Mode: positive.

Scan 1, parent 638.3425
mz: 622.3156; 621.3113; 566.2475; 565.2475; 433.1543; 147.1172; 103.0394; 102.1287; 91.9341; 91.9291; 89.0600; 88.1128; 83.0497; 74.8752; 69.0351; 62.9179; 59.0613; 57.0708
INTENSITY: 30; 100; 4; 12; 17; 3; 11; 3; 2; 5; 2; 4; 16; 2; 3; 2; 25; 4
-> Small ions: 103.0394 C4H7O3+, 59.0613 C2H7N2+. RT 4.6 min.

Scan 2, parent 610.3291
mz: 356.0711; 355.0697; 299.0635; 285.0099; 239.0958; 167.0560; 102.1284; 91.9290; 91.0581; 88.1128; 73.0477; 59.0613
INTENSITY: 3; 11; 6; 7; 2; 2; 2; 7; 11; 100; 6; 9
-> Small ions: 88.1128 C5H14N+, 59.0613 C2H7N2+. RT 4.6 min.

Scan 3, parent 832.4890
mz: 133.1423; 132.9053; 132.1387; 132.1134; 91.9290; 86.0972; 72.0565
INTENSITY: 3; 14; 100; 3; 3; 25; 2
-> Small ions: 132.1387 C7H18NO+, 86.0972 C5H12N+. RT 4.7 min.

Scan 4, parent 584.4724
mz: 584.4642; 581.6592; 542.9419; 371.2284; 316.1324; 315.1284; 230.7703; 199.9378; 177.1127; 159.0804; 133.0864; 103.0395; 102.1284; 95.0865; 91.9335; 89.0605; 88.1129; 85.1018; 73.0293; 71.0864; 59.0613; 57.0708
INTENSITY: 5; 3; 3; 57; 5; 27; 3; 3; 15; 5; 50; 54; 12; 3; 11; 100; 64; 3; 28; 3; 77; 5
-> Ion formula C30H66NO9+; adduct and structure open. Likely class: Organooxygen compounds. A better scan would help confirm this. Confidence 0.94. RT 4.7 min.
Peaks: 57.0708 C4H9+; 73.0293 C3H5O2+; 89.0605 C4H9O2+; 103.0395 C4H7O3+; 133.0864 C6H13O3+; 159.0804 C11H11O+; 177.1127 C8H17O4+; 371.2284 C16H35O9+

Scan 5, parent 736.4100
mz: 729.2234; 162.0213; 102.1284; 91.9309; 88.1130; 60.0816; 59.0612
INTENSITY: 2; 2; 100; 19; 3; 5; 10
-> Small ions: 102.1284 C6H16N+, 59.0612 C2H7N2+. RT 4.7 min.

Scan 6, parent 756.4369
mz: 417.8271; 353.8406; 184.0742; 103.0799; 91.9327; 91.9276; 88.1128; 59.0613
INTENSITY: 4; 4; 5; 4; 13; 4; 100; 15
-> Small ions: 88.1128 C5H14N+, 59.0613 C2H7N2+. RT 4.7 min.

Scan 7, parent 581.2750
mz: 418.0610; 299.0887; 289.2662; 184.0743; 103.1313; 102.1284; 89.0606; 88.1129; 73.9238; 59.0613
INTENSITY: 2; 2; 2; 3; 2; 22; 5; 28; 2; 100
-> Small ions: 102.1284 C6H16N+, 88.1129 C5H14N+, 59.0613 C2H7N2+. RT 4.7 min.

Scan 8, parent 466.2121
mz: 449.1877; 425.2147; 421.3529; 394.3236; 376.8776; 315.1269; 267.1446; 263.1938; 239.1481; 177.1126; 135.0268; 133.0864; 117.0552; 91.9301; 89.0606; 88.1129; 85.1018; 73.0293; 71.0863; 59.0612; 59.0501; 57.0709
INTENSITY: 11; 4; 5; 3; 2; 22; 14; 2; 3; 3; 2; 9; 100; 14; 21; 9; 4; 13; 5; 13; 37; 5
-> Precursor loses NH3 to 449.1877. Small ions: 117.0552 C5H9O3+, 89.0606 C4H9O2+, 88.1129 C5H14N+, 73.0293 C3H5O2+, 59.0612 C2H7N2+, 59.0501 C3H7O+, 57.0709 C4H9+. Possible markers: 89.0606 (polyethylene glycol unit). Candidate ion formulas, none certain: C21H32N5O5S+ (score 0.20, explains 86%); C22H33N3O6P+ (score 0.11, explains 83%). RT 4.7 min.

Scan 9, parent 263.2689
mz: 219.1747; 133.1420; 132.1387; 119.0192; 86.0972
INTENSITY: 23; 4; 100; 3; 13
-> Tentative composition C14H35N2O2+. Confidence 0.78. RT 4.7 min.
Peaks: 86.0972 C5H12N+; 132.1387 C7H18NO+

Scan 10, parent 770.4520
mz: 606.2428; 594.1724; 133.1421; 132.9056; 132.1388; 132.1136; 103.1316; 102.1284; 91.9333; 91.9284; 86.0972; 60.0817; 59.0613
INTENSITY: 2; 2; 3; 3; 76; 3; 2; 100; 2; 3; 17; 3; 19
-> Small ions: 132.1388 C7H18NO+, 102.1284 C6H16N+, 86.0972 C5H12N+, 59.0613 C2H7N2+. Possible markers: 86.0972 (leucine or isoleucine immonium). RT 4.8 min.

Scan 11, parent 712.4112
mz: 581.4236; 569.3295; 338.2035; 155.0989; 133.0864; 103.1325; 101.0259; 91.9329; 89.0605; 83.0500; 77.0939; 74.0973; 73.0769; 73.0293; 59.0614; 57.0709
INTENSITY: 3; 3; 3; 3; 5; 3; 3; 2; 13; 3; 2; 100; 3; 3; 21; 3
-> Small ions: 89.0605 C4H9O2+, 74.0973 C4H12N+, 59.0614 C2H7N2+. RT 4.8 min.

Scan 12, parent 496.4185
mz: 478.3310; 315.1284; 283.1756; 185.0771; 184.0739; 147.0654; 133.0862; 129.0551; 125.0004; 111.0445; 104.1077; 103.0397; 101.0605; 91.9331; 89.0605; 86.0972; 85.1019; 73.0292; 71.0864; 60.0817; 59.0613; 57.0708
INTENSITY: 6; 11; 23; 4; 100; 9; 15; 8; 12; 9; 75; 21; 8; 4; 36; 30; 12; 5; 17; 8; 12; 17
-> Small ions: 104.1077 C5H14NO+, 103.0397 C4H7O3+, 89.0605 C4H9O2+, 86.0972 C5H12N+, 85.1019 C6H13+, 71.0864 C5H11+, 60.0817 C3H10N+, 59.0613 C2H7N2+, 57.0708 C4H9+. Possible markers: 104.1077 (choline), 89.0605 (polyethylene glycol unit). RT 4.9 min.

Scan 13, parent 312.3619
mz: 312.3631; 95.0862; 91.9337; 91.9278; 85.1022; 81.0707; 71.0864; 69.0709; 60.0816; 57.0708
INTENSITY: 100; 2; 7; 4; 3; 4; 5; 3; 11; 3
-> Tentative composition C21H46N+. Confidence 0.64. RT 4.9 min.
Peaks: 57.0708 C4H9+; 60.0816 C3H10N+; 69.0709 C5H9+; 71.0864 C5H11+; 85.1022 C6H13+; 312.3631 precursor
Possible structures for C21H46N [M]+ (probability): trimethyl(octadecyl)azanium, CCCCCCCCCCCCCCCCCC[N+](C)(C)C, p=0.46; something else, p=0.54

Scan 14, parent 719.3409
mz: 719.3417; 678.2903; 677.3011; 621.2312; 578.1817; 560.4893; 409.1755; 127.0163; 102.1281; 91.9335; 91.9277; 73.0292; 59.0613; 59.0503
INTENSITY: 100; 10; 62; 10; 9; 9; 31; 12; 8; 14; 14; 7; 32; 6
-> Precursor loses C3H6 to 677.3011. Small ions: 102.1281 C6H16N+, 73.0292 C3H5O2+, 59.0613 C2H7N2+, 59.0503 C3H7O+. RT 4.9 min.

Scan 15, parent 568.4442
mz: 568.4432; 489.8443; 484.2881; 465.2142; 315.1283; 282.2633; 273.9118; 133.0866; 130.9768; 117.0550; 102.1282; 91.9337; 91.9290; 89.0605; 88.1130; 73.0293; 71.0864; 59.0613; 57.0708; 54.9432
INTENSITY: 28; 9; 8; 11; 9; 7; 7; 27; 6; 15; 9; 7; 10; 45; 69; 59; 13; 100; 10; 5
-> Small ions: 117.0550 C5H9O3+, 102.1282 C6H16N+, 89.0605 C4H9O2+, 88.1130 C5H14N+, 73.0293 C3H5O2+, 71.0864 C5H11+, 59.0613 C2H7N2+, 57.0708 C4H9+. Possible markers: 89.0605 (polyethylene glycol unit). RT 4.9 min.

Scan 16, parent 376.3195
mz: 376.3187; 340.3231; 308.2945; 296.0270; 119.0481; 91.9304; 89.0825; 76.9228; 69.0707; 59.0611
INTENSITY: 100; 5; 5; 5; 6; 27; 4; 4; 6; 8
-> Small ions: 69.0707 C5H9+, 59.0611 C2H7N2+. RT 4.9 min.

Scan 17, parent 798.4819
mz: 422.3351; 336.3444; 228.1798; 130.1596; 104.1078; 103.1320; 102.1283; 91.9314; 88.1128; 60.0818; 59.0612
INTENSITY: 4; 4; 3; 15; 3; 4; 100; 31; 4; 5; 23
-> Small ions: 130.1596 C8H20N+, 102.1283 C6H16N+, 59.0612 C2H7N2+. RT 5.0 min.

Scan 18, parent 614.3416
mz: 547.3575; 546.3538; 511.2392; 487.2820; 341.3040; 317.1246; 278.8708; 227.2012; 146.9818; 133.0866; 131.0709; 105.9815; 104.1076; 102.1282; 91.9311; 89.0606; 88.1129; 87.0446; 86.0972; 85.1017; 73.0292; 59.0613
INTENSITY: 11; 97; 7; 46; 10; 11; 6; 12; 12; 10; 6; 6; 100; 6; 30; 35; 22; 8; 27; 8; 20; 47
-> Small ions: 104.1076 C5H14NO+, 102.1282 C6H16N+, 89.0606 C4H9O2+, 88.1129 C5H14N+, 87.0446 C4H7O2+, 86.0972 C5H12N+, 85.1017 C6H13+, 73.0292 C3H5O2+, 59.0613 C2H7N2+. Possible markers: 104.1076 (choline), 89.0606 (polyethylene glycol unit), 86.0972 (leucine or isoleucine immonium). RT 5.0 min.

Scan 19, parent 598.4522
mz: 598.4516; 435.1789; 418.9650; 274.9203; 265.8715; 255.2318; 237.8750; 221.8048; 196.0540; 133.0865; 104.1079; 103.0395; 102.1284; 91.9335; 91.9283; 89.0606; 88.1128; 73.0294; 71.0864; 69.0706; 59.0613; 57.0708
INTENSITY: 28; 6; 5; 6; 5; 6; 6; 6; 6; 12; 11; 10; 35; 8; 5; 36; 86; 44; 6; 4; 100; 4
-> Tentative composition C30H64NO10+. This spectrum alone may not be enough to confirm it. Confidence 0.53. RT 5.0 min.
Peaks: 69.0706 C5H9+; 71.0864 C5H11+; 73.0294 C3H5O2+; 89.0606 C4H9O2+; 103.0395 C4H7O3+; 133.0865 C6H13O3+; 255.2318 C16H31O2+; 598.4516 precursor

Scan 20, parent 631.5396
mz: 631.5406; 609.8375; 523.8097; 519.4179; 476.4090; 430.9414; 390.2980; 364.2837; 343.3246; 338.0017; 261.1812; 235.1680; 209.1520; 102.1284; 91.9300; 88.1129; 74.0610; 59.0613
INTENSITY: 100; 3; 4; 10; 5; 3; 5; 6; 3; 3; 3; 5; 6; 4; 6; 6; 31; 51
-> Small ions: 102.1284 C6H16N+, 88.1129 C5H14N+, 74.0610 C3H8NO+, 59.0613 C2H7N2+. RT 5.1 min.

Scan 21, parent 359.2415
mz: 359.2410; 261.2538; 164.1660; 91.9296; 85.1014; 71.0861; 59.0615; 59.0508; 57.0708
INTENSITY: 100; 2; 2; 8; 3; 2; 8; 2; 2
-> Ion formula C17H36NaO6+; adduct and structure open. This ion alone may not settle the call. RT 5.1 min.

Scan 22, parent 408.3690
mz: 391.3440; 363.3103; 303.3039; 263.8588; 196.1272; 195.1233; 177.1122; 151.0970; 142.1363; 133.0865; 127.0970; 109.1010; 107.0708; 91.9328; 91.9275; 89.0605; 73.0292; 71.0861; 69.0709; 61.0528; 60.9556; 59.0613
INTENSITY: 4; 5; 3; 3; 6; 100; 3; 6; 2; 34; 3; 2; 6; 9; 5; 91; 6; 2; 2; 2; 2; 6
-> [M+NH4]+ of C22H46O5; a weak lead is 2-[2-[2-(2-tetradecoxyethoxy)ethoxy]ethoxy]ethanol, CCCCCCCCCCCCCCOCCOCCOCCOCCO or something close to it. Likely class: Organooxygen compounds. Confidence 0.62. RT 5.1 min.
Peaks: 73.0292 C3H5O2+; 107.0708 C4H11O3+; 151.0970 C6H15O4+; 195.1233 C8H19O5+; 363.3103 C20H43O5+ (C2H7N lost); 391.3440 C22H47O5+ (NH3 lost)
Possible structures for C22H46O5 [M+NH4]+ (probability): 2-[2-[2-(2-tetradecoxyethoxy)ethoxy]ethoxy]ethanol, CCCCCCCCCCCCCCOCCOCCOCCOCCO, p=0.62; something else, p=0.38

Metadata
Organism or sample type: Homo sapiens
Acquired on: Q-Exactive
Preparation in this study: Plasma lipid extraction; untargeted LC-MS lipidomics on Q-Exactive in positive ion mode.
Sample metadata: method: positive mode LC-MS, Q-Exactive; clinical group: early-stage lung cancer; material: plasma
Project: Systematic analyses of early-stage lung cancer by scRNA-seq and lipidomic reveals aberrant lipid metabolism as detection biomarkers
